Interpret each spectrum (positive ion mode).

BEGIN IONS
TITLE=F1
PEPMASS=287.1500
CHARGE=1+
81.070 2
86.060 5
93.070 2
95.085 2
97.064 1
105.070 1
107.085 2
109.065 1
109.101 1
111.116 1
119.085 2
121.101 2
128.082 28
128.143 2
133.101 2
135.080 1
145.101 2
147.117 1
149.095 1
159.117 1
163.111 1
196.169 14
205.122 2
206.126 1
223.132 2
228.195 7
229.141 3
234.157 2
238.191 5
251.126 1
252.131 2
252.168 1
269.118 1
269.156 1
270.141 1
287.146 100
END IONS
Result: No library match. No formula scored well. Low-mass fragments fit 128.143 C8H18N+, 128.082 C5H10N3O+, 119.085 C9H11+, 109.065 C7H9O+, 107.085 C8H11+, 95.085 C7H11+, 93.070 C7H9+, 86.060 C4H8NO+, 81.070 C6H9+. Retention 347 s.

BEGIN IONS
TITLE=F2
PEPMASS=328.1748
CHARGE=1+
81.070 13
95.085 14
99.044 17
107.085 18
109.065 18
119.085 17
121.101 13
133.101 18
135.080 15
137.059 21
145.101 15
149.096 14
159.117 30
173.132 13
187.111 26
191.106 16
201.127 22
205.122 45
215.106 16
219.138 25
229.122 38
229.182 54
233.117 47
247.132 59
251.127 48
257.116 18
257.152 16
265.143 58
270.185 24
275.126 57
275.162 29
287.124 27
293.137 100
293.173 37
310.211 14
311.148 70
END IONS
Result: C16H26NO6+; most likely C16H22O6 as [M+NH4]+. No structure assigned. Retention 350 s.
Assigned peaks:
  m/z 81.070 C6H9+
  m/z 95.085 C7H11+
  m/z 99.044 C5H7O2+
  m/z 107.085 C8H11+
  m/z 109.065 C7H9O+
  m/z 119.085 C9H11+
  m/z 137.059 C8H9O2+
  m/z 149.096 C10H13O+
  m/z 173.132 C13H17+
  m/z 187.111 C13H15O+
  m/z 191.106 C12H15O2+
  m/z 201.127 C14H17O+
  m/z 205.122 C13H17O2+
  m/z 215.106 C14H15O2+
  m/z 219.138 C14H19O2+
  m/z 229.122 C15H17O2+ (CH9NO4 lost)
  m/z 233.117 C14H17O3+ (C2H9NO3 lost)
  m/z 247.132 C15H19O3+ (CH7NO3 lost)
  m/z 251.127 C14H19O4+ (C2H7NO2 lost)
  m/z 257.116 C16H17O3+ (H9NO3 lost)
  m/z 265.143 C15H21O4+ (CH5NO2 lost)
  m/z 275.126 C16H19O4+ (2 H2O + NH3 lost)
  m/z 311.148 C16H23O6+ (NH3 lost)

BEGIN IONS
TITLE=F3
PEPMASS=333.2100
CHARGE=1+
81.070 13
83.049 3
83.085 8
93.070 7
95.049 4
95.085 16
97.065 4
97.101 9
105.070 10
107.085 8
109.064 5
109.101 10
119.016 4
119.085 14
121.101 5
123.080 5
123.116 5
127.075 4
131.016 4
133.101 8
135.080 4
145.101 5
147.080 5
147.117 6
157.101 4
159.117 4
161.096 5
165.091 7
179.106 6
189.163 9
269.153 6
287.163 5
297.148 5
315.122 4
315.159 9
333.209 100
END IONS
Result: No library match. Candidate ion formulas, none certain: C17H33O4S+, score 0.51. Top candidate: [M+H]+ of C17H32O4S. Under C17H33O4S+: fragment formulas: 189.163 C14H21+, 179.106 C11H15O2+, 165.091 C10H13O2+, 161.096 C11H13O+, 157.101 C12H13+, 147.117 C11H15+, 147.080 C10H11O+, 131.016 C5H7O2S+, 127.075 C7H11O2+, 123.116 C9H15+, 119.085 C9H11+, 119.016 C4H7O2S+, 109.101 C8H13+, 109.064 C7H9O+, 107.085 C8H11+, 105.070 C8H9+, 97.101 C7H13+, 97.065 C6H9O+, 95.085 C7H11+, 95.049 C6H7O+, 93.070 C7H9+, 83.085 C6H11+, 83.049 C5H7O+, 81.070 C6H9+. Retention 350 s.

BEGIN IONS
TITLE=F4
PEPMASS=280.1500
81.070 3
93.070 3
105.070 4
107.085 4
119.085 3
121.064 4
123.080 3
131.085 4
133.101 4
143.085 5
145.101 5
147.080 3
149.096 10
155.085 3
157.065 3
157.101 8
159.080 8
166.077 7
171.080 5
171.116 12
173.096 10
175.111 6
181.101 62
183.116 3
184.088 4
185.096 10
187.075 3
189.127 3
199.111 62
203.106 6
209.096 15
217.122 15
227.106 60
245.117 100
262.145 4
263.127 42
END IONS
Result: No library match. No formula scored well. Retention 351 s.

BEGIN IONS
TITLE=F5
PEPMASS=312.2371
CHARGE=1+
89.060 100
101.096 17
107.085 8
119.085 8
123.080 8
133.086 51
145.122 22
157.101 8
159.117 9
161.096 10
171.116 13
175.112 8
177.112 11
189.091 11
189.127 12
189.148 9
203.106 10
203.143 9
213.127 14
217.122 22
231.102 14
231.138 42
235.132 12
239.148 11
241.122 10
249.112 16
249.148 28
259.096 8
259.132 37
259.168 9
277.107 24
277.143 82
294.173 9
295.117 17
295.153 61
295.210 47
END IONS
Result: C14H34NO6+; most likely C14H30O6 as [M+NH4]+. No structure assigned. Some main peaks are unassigned, so the spectrum may be mixed. Retention 351 s.

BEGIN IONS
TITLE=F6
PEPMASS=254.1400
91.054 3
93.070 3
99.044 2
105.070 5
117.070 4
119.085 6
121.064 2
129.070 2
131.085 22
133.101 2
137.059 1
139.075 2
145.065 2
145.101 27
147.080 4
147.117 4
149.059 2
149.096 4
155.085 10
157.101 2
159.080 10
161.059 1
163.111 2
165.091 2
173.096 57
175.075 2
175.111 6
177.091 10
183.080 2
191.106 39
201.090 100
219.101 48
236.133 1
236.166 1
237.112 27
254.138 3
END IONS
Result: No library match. No formula scored well. Low-mass fragments fit 131.085 C10H11+, 119.085 C9H11+. Retention 353 s.

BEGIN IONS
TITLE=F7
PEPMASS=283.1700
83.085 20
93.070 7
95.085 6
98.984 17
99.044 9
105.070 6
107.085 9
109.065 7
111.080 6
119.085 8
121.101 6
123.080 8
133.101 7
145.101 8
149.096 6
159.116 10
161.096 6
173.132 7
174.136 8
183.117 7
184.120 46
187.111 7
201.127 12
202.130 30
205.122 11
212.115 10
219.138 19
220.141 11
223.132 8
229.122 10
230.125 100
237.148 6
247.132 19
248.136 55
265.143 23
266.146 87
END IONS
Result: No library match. No formula scored well. Low-mass fragments fit 173.132 C13H17+, 149.096 C10H13O+, 119.085 C9H11+, 111.080 C7H11O+, 109.065 C7H9O+, 107.085 C8H11+, 105.070 C8H9+, 99.044 C5H7O2+, 95.085 C7H11+, 93.070 C7H9+, 83.085 C6H11+. Retention 356 s.

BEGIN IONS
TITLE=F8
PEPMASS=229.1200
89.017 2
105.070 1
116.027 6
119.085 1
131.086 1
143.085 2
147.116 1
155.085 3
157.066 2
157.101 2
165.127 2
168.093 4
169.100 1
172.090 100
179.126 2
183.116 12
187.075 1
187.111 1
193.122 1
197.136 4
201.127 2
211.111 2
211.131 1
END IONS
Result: Tentative composition C13H18NaO2+. This ion alone may not settle the call. Retention 356 s.

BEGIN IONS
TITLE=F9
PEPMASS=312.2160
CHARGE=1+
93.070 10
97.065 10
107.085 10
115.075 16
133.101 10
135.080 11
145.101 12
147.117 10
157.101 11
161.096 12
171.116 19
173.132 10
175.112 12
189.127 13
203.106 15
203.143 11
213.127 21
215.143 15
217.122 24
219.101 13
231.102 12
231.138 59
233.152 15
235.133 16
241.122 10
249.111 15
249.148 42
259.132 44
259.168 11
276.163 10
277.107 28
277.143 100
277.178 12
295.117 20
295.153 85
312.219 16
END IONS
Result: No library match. No formula scored well. Neutral losses: H2O + NH3 to 277.178. Low-mass fragments fit 147.117 C11H15+, 115.075 C6H11O2+, 107.085 C8H11+, 97.065 C6H9O+, 93.070 C7H9+. Retention 358 s.

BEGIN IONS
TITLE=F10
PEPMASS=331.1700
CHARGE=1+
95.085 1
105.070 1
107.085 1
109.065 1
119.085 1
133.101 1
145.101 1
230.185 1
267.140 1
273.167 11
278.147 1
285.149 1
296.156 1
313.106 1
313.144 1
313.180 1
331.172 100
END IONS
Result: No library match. No formula scored well. Low-mass fragments fit 119.085 C9H11+, 107.085 C8H11+, 95.085 C7H11+. Retention 362 s.

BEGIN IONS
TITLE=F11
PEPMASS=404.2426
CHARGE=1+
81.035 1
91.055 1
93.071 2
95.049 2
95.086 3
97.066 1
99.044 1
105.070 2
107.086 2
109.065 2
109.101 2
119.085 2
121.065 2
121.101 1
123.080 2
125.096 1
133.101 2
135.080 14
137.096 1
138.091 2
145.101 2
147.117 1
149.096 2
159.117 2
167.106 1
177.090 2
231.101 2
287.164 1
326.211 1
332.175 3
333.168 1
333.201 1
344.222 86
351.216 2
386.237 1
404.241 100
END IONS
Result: C23H34NO5+; most likely C23H33NO5 as [M+H]+. No structure assigned. Retention 363 s.
Assigned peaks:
  m/z 344.222 C21H30NO3+ (C2H4O2 lost)
  m/z 404.241 precursor

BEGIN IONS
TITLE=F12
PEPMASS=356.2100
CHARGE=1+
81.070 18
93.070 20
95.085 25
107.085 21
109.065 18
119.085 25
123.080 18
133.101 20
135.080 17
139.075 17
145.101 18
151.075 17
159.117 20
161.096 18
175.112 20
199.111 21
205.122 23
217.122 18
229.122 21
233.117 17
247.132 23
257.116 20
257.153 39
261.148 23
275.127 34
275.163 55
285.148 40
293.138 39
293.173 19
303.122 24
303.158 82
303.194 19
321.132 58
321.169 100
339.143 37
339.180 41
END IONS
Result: Reads as calcium adduct ion (CaC17H34NO4+). Retention 365 s.

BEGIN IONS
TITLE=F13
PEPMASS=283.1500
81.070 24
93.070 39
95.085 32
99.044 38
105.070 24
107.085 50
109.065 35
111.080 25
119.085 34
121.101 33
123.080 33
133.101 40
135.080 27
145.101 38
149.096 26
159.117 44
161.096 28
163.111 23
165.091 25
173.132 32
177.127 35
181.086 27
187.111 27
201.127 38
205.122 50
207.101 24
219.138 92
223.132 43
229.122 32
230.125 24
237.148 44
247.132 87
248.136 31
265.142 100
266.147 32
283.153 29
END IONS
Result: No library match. No formula scored well. Low-mass fragments fit 173.132 C13H17+, 119.085 C9H11+, 111.080 C7H11O+, 107.085 C8H11+, 105.070 C8H9+, 99.044 C5H7O2+, 95.085 C7H11+, 93.070 C7H9+, 81.070 C6H9+. Retention 367 s.

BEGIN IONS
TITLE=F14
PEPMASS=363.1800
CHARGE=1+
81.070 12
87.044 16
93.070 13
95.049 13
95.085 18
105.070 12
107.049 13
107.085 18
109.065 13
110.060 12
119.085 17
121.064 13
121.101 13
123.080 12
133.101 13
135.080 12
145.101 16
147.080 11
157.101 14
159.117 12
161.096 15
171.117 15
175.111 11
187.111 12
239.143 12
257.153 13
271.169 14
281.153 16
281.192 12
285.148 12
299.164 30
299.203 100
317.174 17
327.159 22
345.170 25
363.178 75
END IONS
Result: C20H27O6+; most likely C20H26O6 as [M+H]+. No structure assigned. Retention 368 s.
Assigned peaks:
  m/z 81.070 C6H9+
  m/z 87.044 C4H7O2+
  m/z 93.070 C7H9+
  m/z 95.049 C6H7O+
  m/z 95.085 C7H11+
  m/z 105.070 C8H9+
  m/z 107.049 C7H7O+
  m/z 107.085 C8H11+
  m/z 109.065 C7H9O+
  m/z 119.085 C9H11+
  m/z 121.064 C8H9O+
  m/z 147.080 C10H11O+
  m/z 157.101 C12H13+
  m/z 161.096 C11H13O+
  m/z 171.117 C13H15+
  m/z 175.111 C12H15O+
  m/z 187.111 C13H15O+
  m/z 239.143 C17H19O+
  m/z 257.153 C17H21O2+
  m/z 271.169 C18H23O2+ (C2H4O4 lost)
  m/z 281.153 C19H21O2+ (CH6O4 lost)
  m/z 285.148 C18H21O3+ (C2H6O3 lost)
  m/z 299.164 C19H23O3+ (CH2O2 + H2O lost)
  m/z 317.174 C19H25O4+ (CH2O2 lost)
  m/z 327.159 C20H23O4+ (2 H2O lost)
  m/z 345.170 C20H25O5+ (H2O lost)
  m/z 363.178 precursor

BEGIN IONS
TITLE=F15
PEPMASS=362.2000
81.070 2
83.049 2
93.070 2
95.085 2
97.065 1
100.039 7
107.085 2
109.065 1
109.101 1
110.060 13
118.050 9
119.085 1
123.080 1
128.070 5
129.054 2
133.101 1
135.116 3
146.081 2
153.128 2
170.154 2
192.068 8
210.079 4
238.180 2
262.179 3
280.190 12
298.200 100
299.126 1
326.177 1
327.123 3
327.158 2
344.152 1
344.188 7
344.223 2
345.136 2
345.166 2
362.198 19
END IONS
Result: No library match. Candidate ion formulas, none certain: C17H32NO5S+, score 0.65. Top candidate: [M+H]+ of C17H31NO5S. Under C17H32NO5S+: main product ions: 344.188 C17H30NO4S+, 298.200 C16H28NO4+, 280.190 C16H26NO3+, 210.079 C7H16NO4S+, 192.068 C7H14NO3S+, 128.070 C6H10NO2+, 118.050 C4H8NO3+, 110.060 C6H8NO+, 100.039 C4H6NO2+. Retention 369 s.

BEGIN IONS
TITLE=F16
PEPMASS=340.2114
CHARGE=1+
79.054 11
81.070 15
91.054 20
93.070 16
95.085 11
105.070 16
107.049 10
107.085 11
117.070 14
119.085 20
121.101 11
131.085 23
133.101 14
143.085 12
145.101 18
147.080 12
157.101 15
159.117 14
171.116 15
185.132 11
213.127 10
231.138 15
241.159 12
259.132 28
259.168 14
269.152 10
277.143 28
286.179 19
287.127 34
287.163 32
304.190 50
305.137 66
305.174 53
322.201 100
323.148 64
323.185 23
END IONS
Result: Tentative composition C18H30NO5+. Retention 371 s.
Assigned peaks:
  m/z 79.054 C6H7+
  m/z 81.070 C6H9+
  m/z 91.054 C7H7+
  m/z 93.070 C7H9+
  m/z 95.085 C7H11+
  m/z 105.070 C8H9+
  m/z 107.049 C7H7O+
  m/z 107.085 C8H11+
  m/z 117.070 C9H9+
  m/z 119.085 C9H11+
  m/z 131.085 C10H11+
  m/z 143.085 C11H11+
  m/z 147.080 C10H11O+
  m/z 157.101 C12H13+
  m/z 171.116 C13H15+
  m/z 185.132 C14H17+
  m/z 213.127 C15H17O+
  m/z 231.138 C15H19O2+
  m/z 241.159 C17H21O+ (CH9NO4 lost)
  m/z 259.132 C16H19O3+ (C2H11NO2 lost)
  m/z 259.168 C17H23O2+ (CH7NO3 lost)
  m/z 277.143 C16H21O4+ (C2H9NO lost)
  m/z 286.179 C18H24NO2+ (3 H2O lost)
  m/z 287.163 C18H23O3+ (2 H2O + NH3 lost)
  m/z 304.190 C18H26NO3+ (2 H2O lost)
  m/z 305.174 C18H25O4+ (H2O + NH3 lost)
  m/z 322.201 C18H28NO4+ (H2O lost)
  m/z 323.185 C18H27O5+ (NH3 lost)
